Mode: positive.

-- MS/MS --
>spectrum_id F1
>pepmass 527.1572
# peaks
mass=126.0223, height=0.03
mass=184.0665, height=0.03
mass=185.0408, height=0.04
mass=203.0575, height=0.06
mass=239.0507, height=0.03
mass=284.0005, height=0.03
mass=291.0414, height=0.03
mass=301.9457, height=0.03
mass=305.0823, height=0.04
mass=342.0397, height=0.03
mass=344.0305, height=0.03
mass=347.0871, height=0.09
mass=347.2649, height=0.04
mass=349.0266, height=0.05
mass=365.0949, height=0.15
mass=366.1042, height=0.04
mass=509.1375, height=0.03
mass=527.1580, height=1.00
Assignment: Ion formula probably C18H32NaO16+. Observed at 18 s.

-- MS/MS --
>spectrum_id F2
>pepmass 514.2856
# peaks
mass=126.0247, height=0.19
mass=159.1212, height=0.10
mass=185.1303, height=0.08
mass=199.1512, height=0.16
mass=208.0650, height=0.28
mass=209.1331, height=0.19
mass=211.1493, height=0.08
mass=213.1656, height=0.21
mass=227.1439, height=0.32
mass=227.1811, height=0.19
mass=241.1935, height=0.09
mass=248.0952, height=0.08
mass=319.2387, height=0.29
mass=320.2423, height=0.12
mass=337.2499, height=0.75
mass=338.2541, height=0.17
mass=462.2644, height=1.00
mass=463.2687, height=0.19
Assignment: Ion formula C26H44NO7S+; adduct and structure open. (p = 0.97). Observed at 256 s.
Peak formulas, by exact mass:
- 159.1212 C9H19S+
- 199.1512 C12H23S+
- 208.0650 C7H14NO4S+
- 209.1331 C16H17+
- 213.1656 C13H25S+
- 241.1935 C18H25+
- 248.0952 C10H18NO4S+
- 319.2387 C24H31+
- 337.2499 C24H33O+

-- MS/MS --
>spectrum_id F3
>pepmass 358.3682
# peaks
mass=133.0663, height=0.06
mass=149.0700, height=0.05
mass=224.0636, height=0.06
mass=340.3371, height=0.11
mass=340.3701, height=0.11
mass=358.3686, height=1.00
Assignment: Ion formula probably C22H48NO2+. This scan alone may not settle the call. Observed at 370 s.

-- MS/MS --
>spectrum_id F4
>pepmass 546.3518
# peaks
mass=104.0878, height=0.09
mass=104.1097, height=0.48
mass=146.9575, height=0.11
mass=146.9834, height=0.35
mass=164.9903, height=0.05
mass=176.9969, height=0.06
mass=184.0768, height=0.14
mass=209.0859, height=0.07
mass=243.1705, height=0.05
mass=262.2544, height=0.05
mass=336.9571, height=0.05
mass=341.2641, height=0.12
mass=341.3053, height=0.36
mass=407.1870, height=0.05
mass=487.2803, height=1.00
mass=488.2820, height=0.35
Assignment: Tentatively the lipid LPC 18:0 (C26H54NO7P, [M+Na]+). (p = 0.53). Observed at 386 s.
Peak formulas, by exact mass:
- 146.9834 C4H4O4P+
- 184.0768 C12H10NO+
- 262.2544 C18H32N+
- 341.2641 C18H38NaO4+
- 341.3053 C21H41O3+
- 487.2803 C23H45NaO7P+

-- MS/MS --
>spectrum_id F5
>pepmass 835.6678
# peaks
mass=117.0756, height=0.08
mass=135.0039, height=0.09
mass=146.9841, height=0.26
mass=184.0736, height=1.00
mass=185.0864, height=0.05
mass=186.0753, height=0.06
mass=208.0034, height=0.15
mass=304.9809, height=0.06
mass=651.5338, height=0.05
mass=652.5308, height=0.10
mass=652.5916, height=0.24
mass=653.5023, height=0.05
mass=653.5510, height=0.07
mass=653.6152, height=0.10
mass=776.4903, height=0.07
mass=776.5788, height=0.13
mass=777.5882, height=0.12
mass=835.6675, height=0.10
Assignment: C49H92N2O6P+; most likely C49H91N2O6P as [M+H]+. No structure assigned. (p = 0.76). Observed at 402 s.
Peak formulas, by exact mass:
- 146.9841 C4H4O4P+
- 184.0736 C5H15NO4P+
- 653.5023 C37H70N2O5P+
- 777.5882 C45H82N2O6P+
- 835.6675 C49H92N2O6P+ (precursor)

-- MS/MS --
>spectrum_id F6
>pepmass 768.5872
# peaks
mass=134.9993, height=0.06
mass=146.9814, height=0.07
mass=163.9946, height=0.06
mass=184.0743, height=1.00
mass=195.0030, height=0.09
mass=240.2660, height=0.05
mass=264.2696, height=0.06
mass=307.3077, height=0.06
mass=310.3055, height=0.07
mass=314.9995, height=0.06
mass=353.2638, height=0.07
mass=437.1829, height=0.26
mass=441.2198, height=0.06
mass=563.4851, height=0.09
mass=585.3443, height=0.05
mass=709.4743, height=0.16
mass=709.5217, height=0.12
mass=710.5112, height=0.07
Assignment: Ion formula probably C44H83NO7P+. Likely class: Glycerophospholipids. (p = 0.76). Observed at 431 s.
Peak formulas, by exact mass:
- 240.2660 C16H34N+
- 264.2696 C18H34N+
- 709.5217 C41H74O7P+
- 710.5112 C40H73NO7P+

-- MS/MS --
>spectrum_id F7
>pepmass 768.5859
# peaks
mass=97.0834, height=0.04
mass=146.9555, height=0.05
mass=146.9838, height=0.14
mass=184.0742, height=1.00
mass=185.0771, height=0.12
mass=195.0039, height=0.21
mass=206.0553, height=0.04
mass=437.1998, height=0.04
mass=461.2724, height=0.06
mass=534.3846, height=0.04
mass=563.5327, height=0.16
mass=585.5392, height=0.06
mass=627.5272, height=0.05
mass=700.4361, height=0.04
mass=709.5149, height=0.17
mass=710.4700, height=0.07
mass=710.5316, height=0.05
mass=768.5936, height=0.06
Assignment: Tentatively the lipid PC O-36:4 (C44H82NO7P, [M+H]+). This scan alone may not settle the call. (p = 0.70). Observed at 440 s.
Peak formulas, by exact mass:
- 146.9838 C4H4O4P+
- 195.0039 C5H8O6P+
- 709.5149 C41H74O7P+
- 768.5936 C44H83NO7P+ (precursor)

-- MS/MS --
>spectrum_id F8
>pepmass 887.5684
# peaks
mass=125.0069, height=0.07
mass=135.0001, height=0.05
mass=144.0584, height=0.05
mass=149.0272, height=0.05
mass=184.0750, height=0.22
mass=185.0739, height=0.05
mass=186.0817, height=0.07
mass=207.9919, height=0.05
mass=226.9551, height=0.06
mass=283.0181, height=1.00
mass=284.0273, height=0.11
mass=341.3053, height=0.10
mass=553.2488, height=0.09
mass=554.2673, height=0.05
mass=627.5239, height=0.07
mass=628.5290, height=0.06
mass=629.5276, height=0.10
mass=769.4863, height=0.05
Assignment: Tentatively the lipid PI 36:1 (C45H85O13P, [M+Na]+). This scan alone may not settle the call. (p = 0.68). Observed at 441 s.
Peak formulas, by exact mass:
- 125.0069 C2H5O6+
- 226.9551 C2H5NaO9P+
- 341.3053 C21H41O3+

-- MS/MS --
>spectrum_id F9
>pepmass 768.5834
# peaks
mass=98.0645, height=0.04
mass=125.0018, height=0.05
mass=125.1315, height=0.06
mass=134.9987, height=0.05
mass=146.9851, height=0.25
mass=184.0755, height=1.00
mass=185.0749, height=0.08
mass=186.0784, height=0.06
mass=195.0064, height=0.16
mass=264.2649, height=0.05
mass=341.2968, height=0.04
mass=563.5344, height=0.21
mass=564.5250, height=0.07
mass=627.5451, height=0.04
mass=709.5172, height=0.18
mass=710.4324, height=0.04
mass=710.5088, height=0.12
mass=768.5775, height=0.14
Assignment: Probably PC O-36:4, C44H82NO7P, as [M+H]+. (p = 0.76). Observed at 450 s.
Peak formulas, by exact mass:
- 125.1315 C9H17+
- 146.9851 C4H4O4P+
- 184.0755 C12H10NO+
- 627.5451 C38H76O4P+
- 709.5172 C41H74O7P+
- 710.5088 C40H73NO7P+

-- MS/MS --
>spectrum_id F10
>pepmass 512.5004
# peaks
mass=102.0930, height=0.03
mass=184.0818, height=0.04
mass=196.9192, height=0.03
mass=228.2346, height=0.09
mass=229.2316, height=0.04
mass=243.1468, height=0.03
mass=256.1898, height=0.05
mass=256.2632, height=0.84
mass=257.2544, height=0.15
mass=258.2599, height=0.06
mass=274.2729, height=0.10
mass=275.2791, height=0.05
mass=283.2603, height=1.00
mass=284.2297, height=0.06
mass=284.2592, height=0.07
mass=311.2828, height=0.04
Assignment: Ion formula C32H66NO3+; adduct and structure open. This scan alone may not settle the call. (p = 0.97). Observed at 457 s.
Peak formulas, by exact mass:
- 256.2632 C16H34NO+
- 274.2729 C16H36NO2+
- 283.2603 C18H35O2+
- 284.2592 C17H34NO2+

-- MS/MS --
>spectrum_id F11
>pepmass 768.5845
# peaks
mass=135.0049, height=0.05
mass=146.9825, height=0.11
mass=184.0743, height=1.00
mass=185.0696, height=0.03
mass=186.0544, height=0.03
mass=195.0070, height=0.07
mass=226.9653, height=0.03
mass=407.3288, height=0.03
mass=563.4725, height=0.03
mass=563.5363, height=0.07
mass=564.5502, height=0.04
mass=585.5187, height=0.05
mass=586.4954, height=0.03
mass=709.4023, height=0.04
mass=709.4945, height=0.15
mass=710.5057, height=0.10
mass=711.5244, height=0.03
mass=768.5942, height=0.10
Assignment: Ion formula probably C44H83NO7P+. (p = 0.59). Observed at 464 s.
Peak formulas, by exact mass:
- 146.9825 C4H4O4P+
- 563.5363 C37H71O3+
- 710.5057 C40H73NO7P+
- 768.5942 C44H83NO7P+ (precursor)

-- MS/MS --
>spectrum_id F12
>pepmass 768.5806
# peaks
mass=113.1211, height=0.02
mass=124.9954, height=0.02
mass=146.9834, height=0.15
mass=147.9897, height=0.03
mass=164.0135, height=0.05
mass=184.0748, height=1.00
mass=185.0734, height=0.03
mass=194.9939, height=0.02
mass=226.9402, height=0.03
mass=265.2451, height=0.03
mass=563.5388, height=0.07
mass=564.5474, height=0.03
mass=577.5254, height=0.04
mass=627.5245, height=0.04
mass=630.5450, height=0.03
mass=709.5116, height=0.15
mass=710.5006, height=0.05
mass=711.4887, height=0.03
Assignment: C44H83NO7P+; most likely C44H82NO7P as [M+H]+. No structure assigned. This scan alone may not settle the call. (p = 0.75). Observed at 474 s.
Peak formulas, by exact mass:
- 146.9834 C4H4O4P+
- 563.5388 C37H71O3+
- 709.5116 C41H74O7P+

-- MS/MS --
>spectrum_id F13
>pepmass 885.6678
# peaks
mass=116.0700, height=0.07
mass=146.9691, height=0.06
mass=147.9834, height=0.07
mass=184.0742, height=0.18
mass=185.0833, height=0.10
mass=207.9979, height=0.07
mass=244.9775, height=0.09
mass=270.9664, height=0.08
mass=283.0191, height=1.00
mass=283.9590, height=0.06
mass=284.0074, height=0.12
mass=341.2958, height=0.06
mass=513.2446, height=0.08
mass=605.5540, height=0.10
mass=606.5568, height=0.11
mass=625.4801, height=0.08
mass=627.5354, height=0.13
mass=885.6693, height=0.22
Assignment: Tentatively N-Stearoyl phenylalanine, CCCCCCCCCCCCCCCCCC(=O)NC(Cc1ccccc1)C(=O)O or a related isomer (C27H45NO3, [2M+Na]+). This ion alone may not settle the call. (p = 0.54). Observed at 484 s.
Peak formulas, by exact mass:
- 116.0700 C5H10NO2+
- 283.0191 C13H8NaO6+
- 341.2958 C23H37N2+
- 885.6693 C54H90N2NaO6+ (precursor)

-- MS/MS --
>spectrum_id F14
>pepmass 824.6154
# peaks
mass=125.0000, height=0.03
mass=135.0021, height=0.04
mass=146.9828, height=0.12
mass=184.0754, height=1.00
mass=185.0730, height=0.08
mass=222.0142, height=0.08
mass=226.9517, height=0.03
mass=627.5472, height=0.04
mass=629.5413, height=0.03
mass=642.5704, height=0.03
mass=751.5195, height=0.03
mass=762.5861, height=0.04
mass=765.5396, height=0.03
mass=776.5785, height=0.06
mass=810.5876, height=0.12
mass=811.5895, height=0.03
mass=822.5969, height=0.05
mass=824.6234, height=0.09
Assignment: C47H87NO8P+; most likely C47H86NO8P as [M+H]+. No structure assigned. (p = 0.98). Observed at 507 s.
Peak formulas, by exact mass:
- 146.9828 C4H4O4P+
- 184.0754 C12H10NO+
- 222.0142 C6H9NO6P+
- 824.6234 C47H87NO8P+ (precursor)

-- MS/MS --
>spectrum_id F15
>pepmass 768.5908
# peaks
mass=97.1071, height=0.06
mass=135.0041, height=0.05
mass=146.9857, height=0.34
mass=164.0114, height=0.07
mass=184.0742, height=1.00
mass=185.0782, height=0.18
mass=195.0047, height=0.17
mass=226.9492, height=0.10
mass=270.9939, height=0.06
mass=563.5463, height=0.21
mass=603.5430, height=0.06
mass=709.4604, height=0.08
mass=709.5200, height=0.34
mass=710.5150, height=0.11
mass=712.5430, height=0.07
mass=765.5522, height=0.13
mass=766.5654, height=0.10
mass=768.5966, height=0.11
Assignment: Tentatively the lipid PC O-36:4 (C44H82NO7P, [M+H]+). This scan alone may not settle the call. (p = 0.70). Observed at 507 s.
Peak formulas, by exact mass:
- 195.0047 C5H8O6P+
- 709.5200 C41H74O7P+
- 710.5150 C40H73NO7P+
- 768.5966 C44H83NO7P+ (precursor)

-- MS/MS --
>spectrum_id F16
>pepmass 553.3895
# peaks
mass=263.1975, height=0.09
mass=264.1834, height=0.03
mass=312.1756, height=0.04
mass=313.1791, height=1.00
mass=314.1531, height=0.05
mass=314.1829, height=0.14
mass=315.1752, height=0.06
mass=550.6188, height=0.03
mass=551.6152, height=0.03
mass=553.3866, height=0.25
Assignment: C30H58NaO5S+; most likely C30H58O5S as [M+Na]+. No structure assigned. (p = 0.70). Observed at 530 s.
Structure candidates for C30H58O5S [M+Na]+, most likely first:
- Didodecyl 3,3'-sulphinylbispropionate, CCCCCCCCCCCCOC(=O)CC[S+]([O-])CCC(=O)OCCCCCCCCCCCC 37%
- none of these 63%
Peak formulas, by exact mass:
- 263.1975 C15H28NaO2+
- 313.1791 C15H30NaO3S+
- 553.3866 C30H58NaO5S+ (precursor)

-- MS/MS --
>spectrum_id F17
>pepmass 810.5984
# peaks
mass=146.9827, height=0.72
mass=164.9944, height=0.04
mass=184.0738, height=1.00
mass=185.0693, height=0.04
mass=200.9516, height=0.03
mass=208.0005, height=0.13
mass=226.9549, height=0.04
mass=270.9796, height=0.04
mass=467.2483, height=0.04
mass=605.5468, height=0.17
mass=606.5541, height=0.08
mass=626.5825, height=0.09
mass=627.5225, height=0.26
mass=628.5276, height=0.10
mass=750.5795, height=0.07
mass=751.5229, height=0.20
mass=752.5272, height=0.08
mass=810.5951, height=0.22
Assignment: [M+H]+ of PC 38:4, C46H84NO8P. This scan alone may not settle the call. (p = 0.90). Observed at 543 s.
Peak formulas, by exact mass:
- 146.9827 C4H4O4P+
- 164.9944 C4H6O5P+
- 208.0005 C5H7NO6P+
- 750.5795 C44H81NO6P+
- 751.5229 C43H76O8P+
- 810.5951 C46H85NO8P+ (precursor)

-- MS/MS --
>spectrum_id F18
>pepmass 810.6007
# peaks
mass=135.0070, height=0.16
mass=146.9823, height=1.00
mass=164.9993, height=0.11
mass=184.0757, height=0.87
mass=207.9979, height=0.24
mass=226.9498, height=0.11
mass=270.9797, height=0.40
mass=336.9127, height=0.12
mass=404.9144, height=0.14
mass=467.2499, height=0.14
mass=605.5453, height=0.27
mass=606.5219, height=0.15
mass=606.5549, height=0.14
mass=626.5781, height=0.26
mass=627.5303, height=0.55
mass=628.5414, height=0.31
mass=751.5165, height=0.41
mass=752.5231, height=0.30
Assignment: Ion formula probably C46H85NO8P+. (p = 0.76). Observed at 576 s.
Peak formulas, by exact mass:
- 184.0757 C12H10NO+
- 606.5219 C34H73NO5P+
- 752.5231 C42H75NO8P+

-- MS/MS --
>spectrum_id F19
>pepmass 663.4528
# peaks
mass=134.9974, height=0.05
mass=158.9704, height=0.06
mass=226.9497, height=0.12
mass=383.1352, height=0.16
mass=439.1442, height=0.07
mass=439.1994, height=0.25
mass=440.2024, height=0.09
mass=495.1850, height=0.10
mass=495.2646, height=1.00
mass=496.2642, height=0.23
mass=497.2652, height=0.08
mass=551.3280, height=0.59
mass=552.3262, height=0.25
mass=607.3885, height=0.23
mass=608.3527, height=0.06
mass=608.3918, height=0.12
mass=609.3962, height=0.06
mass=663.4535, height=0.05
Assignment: Likely Tris(2,4-di-tert-butylphenyl)phosphate, CC(C)(C)c1ccc(OP(=O)(Oc2ccc(C(C)(C)C)cc2C(C)(C)C)Oc2ccc(C(C)(C)C)cc2C(C)(C)C)c(C(C)(C)C)c1 (C42H63O4P, [M+H]+). (p = 0.82). Observed at 591 s.
Structure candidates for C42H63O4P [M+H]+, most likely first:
- Tris(2,4-di-tert-butylphenyl)phosphate, CC(C)(C)c1ccc(OP(=O)(Oc2ccc(C(C)(C)C)cc2C(C)(C)C)Oc2ccc(C(C)(C)C)cc2C(C)(C)C)c(C(C)(C)C)c1 82%
- none of these 18%
Peak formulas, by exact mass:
- 439.1994 C26H32O4P+
- 495.2646 C30H40O4P+
- 551.3280 C34H48O4P+
- 607.3885 C38H56O4P+
- 663.4535 C42H64O4P+ (precursor)

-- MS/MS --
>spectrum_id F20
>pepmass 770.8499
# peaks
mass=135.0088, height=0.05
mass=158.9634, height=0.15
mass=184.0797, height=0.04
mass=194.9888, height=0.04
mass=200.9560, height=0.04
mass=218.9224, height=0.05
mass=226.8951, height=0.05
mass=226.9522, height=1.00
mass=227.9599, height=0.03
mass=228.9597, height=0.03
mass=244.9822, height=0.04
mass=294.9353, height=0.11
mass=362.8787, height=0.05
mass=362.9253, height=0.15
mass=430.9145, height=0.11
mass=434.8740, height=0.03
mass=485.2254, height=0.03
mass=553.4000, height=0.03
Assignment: Reads as salt cluster ion (C11H7O18F6Na10+). (p = 0.90). Observed at 608 s.

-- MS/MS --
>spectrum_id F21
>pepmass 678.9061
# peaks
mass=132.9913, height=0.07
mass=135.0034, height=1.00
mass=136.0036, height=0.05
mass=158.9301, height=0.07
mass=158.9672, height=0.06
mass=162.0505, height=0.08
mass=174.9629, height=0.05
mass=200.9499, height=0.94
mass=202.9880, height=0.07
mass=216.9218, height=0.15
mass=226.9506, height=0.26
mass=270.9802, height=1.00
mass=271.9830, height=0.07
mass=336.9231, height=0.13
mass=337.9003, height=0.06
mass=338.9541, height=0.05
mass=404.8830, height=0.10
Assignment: Reads as inorganic or metal-containing ion. (p = 0.80). Observed at 626 s.

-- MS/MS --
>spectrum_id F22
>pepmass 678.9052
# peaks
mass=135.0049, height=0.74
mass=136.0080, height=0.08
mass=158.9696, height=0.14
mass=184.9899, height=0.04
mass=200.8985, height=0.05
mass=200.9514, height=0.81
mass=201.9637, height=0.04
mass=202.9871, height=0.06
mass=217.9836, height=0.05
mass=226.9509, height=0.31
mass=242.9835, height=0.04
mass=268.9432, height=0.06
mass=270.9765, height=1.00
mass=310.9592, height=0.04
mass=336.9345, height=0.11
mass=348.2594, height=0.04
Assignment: Reads as inorganic or metal-containing ion. (p = 0.80). Observed at 632 s.

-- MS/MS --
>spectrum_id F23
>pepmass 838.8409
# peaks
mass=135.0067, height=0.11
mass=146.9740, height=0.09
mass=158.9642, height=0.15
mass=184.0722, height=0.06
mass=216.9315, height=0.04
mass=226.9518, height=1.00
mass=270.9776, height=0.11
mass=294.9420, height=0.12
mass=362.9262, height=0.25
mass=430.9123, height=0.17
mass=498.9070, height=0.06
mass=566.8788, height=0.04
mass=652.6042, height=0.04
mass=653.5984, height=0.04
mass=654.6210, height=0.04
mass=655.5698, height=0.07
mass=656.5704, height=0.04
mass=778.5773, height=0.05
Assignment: Reads as salt cluster ion (C12H12O24Na13+). (p = 0.71). Observed at 634 s.

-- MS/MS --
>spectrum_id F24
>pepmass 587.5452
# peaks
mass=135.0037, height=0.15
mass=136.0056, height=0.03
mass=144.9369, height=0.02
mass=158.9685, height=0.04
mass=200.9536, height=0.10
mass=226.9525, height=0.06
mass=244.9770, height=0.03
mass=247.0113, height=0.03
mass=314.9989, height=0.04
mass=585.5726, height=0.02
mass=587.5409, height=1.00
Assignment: Reads as inorganic or metal-containing ion. This scan alone may not settle the call. (p = 0.78). Observed at 637 s.

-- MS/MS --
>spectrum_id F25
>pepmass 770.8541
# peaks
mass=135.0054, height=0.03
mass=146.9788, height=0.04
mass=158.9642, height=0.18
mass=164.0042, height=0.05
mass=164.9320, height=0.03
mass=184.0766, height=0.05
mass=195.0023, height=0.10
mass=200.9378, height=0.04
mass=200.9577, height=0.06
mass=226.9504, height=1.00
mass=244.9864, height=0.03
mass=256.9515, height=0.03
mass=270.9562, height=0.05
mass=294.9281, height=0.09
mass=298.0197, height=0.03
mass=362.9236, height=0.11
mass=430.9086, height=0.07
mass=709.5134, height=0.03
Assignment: Reads as salt cluster ion (C11H7O18F6Na10+). This scan alone may not settle the call. (p = 0.88). Observed at 639 s.

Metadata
Source given for the study: animalia
Instrument: maXis
Preparation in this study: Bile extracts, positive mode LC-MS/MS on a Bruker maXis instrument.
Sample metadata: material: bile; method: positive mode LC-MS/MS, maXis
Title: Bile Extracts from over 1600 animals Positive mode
Keywords: Bile Acids, Animals, Bile Salts
Repository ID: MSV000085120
